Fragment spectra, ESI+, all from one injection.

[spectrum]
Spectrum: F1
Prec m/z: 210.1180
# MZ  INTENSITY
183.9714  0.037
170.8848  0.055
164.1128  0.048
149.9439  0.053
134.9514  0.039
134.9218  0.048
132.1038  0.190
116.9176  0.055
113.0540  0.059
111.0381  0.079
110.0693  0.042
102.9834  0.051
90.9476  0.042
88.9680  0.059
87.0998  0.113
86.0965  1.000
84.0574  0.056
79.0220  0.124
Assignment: Tentative formulas, best first: C8H20NO3S+ (score 0.14, explains 35%). RT = 1.1 min

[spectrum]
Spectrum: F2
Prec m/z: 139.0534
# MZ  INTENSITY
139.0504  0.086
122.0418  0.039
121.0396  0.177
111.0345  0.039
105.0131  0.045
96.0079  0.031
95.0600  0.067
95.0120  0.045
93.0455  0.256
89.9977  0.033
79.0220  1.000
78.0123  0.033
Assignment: Best ion formula, uncertain: C3H11N2O2S+. This scan alone may not settle the call. RT = 1.1 min.
Fragment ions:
- m/z 79.0220 C2H7OS+ loss of CH4N2O
- m/z 105.0131 C2H5N2OS+ loss of CH6O

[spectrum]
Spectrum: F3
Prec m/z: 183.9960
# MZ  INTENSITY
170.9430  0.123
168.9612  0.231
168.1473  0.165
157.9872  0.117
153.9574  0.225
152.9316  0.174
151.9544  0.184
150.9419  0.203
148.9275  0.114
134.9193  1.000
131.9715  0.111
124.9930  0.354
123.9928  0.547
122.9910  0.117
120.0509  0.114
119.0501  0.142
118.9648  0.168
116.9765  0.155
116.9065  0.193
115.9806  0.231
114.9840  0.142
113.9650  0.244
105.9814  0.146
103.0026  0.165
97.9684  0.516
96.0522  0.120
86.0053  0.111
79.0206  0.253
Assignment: Reads as inorganic or metal-containing ion. This scan alone may not settle the call. RT = 1.1 min

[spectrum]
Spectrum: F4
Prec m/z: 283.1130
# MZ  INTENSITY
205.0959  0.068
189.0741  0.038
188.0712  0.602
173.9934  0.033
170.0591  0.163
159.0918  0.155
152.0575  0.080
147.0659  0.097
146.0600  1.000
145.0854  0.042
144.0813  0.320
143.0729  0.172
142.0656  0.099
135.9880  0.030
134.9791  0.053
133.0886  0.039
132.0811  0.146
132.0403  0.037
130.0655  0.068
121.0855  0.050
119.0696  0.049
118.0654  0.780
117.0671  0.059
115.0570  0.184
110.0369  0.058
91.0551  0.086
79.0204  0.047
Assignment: Tentative formulas, best first: C13H19N2O3S+ (score 0.27, explains 96%). Low-mass fragments fit 144.0813 C10H10N+, 132.0811 C9H10N+, 130.0655 C9H8N+, 121.0855 C5H13O3+, 118.0654 C8H8N+, 91.0551 C7H7+. RT = 1.1 min

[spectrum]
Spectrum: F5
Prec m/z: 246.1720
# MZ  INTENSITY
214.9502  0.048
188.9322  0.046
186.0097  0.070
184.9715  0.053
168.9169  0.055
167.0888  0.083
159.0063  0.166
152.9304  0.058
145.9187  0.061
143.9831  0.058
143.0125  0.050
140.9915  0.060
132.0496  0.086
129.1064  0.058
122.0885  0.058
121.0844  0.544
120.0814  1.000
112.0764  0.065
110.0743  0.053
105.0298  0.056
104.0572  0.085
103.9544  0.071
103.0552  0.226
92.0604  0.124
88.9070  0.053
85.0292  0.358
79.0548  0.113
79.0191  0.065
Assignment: Best ion formula, uncertain: C12H24NO4+. This scan alone may not settle the call. RT = 1.1 min.
Fragment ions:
- m/z 79.0191 C5H3O+ loss of C7H21NO3
- m/z 79.0548 C6H7+ loss of C6H17NO4
- m/z 85.0292 C4H5O2+ loss of C8H19NO2
- m/z 103.0552 C8H7+ loss of C4H17NO4
- m/z 112.0764 C6H10NO+ loss of C6H14O3
- m/z 120.0814 C8H10N+ loss of C4H14O4

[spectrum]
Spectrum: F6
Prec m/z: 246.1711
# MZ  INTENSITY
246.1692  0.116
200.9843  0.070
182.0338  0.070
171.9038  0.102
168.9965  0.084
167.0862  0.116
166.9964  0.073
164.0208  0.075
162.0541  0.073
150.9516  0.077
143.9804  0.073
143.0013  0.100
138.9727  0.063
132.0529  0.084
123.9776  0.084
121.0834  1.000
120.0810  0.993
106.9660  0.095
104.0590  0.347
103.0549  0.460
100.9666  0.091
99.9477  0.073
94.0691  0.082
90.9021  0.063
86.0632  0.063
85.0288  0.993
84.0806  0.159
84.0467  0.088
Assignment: Best ion formula, uncertain: C12H24NO4+. RT = 1.2 min.
Fragment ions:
- m/z 84.0806 C5H10N+ loss of C7H14O4
- m/z 85.0288 C4H5O2+ loss of C8H19NO2
- m/z 103.0549 C8H7+ loss of C4H17NO4
- m/z 120.0810 C8H10N+ loss of C4H14O4
- m/z 246.1692 C12H24NO4+ (precursor)

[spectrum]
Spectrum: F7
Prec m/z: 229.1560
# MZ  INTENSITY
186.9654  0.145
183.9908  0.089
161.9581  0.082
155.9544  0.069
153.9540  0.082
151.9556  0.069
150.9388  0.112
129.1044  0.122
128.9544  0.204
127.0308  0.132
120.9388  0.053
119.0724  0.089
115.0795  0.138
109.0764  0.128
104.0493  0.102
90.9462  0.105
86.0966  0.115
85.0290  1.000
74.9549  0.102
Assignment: Low-mass fragments fit 109.0764 C6H9N2+, 86.0966 C5H12N+, 85.0290 C4H5O2+. RT = 1.2 min

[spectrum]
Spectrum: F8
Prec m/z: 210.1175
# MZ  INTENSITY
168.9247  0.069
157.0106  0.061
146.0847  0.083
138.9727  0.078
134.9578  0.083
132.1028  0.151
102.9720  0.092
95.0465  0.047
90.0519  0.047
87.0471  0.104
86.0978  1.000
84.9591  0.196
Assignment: Tentative formulas, best first: C8H20NO3S+ (score 0.14, explains 40%). Low-mass fragments fit 86.0978 C5H12N+. Commonly read as 86.0978 (leucine or isoleucine immonium), though other structures fit. RT = 1.2 min

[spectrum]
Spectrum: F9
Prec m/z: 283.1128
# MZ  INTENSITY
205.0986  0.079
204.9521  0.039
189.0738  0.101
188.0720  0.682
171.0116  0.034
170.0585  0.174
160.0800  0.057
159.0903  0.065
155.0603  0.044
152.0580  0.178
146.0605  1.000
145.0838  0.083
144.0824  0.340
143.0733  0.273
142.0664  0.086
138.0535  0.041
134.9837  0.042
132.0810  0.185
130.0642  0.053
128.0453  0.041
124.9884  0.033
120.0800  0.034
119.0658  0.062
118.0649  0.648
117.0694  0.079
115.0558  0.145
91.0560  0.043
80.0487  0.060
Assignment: Tentative formulas, best first: C13H19N2O3S+ (score 0.32, explains 88%). Low-mass fragments fit 132.0810 C9H10N+. RT = 1.2 min

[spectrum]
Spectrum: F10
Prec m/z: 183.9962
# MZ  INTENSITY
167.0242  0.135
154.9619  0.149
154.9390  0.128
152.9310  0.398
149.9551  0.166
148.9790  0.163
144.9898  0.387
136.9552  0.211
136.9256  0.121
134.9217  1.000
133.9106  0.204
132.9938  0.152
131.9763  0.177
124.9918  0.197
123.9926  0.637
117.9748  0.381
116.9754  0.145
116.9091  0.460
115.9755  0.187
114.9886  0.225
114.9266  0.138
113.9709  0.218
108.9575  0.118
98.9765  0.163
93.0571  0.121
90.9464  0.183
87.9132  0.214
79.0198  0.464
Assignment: Reads as inorganic or metal-containing ion. This scan alone may not settle the call. RT = 1.2 min

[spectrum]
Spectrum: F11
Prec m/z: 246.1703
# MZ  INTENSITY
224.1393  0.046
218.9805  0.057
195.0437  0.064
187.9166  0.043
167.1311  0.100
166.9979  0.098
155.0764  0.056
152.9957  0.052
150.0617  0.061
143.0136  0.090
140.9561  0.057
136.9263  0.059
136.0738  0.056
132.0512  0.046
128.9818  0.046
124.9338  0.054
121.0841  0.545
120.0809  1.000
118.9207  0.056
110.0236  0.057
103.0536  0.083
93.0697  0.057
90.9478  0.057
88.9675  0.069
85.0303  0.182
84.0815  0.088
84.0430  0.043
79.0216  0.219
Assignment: Best ion formula, uncertain: C12H24NO4+. This scan alone may not settle the call. RT = 1.2 min.
Fragment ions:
- m/z 84.0815 C5H10N+ loss of C7H14O4
- m/z 93.0697 C7H9+ loss of C5H15NO4
- m/z 103.0536 C8H7+ loss of C4H17NO4
- m/z 110.0236 C5H4NO2+ loss of C7H20O2
- m/z 120.0809 C8H10N+ loss of C4H14O4

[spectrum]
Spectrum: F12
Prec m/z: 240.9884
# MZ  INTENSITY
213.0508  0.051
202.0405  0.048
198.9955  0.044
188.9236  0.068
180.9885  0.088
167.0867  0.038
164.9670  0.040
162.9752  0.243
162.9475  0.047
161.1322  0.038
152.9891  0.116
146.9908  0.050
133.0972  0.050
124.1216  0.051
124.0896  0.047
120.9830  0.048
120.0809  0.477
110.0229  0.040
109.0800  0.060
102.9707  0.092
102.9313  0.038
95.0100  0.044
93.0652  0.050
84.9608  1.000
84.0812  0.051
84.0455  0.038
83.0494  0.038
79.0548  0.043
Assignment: Reads as inorganic or metal-containing ion. This scan alone may not settle the call. RT = 1.2 min

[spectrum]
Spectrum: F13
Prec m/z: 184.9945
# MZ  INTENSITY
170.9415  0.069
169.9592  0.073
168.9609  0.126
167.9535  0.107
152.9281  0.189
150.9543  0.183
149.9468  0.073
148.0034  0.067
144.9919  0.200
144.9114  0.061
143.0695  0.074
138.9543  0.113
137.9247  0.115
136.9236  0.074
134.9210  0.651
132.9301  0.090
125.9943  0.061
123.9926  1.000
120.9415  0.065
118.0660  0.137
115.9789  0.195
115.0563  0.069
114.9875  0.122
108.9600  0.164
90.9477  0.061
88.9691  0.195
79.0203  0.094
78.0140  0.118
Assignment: Reads as inorganic or metal-containing ion. This scan alone may not settle the call. RT = 1.2 min

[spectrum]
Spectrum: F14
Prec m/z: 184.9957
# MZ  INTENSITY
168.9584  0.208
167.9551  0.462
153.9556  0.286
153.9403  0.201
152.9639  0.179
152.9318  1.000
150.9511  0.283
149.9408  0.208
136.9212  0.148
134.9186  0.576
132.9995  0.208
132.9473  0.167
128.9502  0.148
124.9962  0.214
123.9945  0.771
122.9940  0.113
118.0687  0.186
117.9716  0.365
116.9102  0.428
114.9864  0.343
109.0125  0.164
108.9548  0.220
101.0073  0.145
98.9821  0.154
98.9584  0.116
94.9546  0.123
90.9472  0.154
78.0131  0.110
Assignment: Reads as inorganic or metal-containing ion. This scan alone may not settle the call. RT = 1.3 min

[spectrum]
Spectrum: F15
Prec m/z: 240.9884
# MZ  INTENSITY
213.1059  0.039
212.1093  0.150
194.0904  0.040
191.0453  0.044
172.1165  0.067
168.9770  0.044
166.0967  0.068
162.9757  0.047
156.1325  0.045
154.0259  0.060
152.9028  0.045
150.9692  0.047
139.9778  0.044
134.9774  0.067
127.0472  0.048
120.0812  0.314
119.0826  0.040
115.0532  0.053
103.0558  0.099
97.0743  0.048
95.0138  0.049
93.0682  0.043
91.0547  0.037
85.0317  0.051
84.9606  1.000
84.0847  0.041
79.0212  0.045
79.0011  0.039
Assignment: Reads as inorganic or metal-containing ion. This scan alone may not settle the call. RT = 1.3 min

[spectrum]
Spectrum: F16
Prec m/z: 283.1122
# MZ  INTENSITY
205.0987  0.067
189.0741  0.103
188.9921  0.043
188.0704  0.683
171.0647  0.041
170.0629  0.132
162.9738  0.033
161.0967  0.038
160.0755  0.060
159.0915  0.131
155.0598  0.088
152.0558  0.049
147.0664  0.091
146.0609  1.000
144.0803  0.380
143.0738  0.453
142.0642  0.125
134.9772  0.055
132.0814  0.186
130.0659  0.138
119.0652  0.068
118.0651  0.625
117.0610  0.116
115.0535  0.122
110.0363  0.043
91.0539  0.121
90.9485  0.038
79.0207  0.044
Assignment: Tentative formulas, best first: C13H19N2O3S+ (score 0.43, explains 97%). Low-mass fragments fit 132.0814 C9H10N+, 130.0659 C9H8N+. RT = 1.3 min

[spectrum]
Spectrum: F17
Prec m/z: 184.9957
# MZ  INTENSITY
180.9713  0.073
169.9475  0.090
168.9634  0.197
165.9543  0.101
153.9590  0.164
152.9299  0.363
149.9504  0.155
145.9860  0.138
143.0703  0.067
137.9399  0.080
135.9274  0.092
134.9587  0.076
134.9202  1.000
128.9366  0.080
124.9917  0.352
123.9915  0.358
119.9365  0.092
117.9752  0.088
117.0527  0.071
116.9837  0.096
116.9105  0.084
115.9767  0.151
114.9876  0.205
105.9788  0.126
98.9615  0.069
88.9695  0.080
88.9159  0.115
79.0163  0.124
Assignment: Reads as inorganic or metal-containing ion. This scan alone may not settle the call. RT = 1.3 min

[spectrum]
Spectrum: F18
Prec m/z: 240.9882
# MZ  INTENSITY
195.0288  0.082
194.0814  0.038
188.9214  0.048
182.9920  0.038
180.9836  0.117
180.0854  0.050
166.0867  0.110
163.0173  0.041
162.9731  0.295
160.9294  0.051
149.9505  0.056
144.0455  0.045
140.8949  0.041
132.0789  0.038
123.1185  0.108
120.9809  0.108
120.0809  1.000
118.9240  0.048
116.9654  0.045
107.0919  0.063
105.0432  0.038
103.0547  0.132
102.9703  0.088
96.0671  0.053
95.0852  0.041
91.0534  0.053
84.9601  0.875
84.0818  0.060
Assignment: Reads as inorganic or metal-containing ion. This scan alone may not settle the call. RT = 1.3 min

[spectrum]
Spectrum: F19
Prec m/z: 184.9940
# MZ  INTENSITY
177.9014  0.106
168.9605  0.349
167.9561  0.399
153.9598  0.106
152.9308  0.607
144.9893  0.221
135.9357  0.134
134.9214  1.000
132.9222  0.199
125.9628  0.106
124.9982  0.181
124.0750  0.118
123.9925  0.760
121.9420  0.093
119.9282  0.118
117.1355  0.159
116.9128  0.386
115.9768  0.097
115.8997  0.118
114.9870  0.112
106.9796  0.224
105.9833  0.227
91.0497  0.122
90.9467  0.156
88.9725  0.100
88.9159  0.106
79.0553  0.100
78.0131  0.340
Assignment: Reads as inorganic or metal-containing ion. This scan alone may not settle the call. RT = 1.3 min

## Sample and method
Organism: Mus musculus
Instrument: maXis
Sample metadata: material: footpad tissue
Dataset: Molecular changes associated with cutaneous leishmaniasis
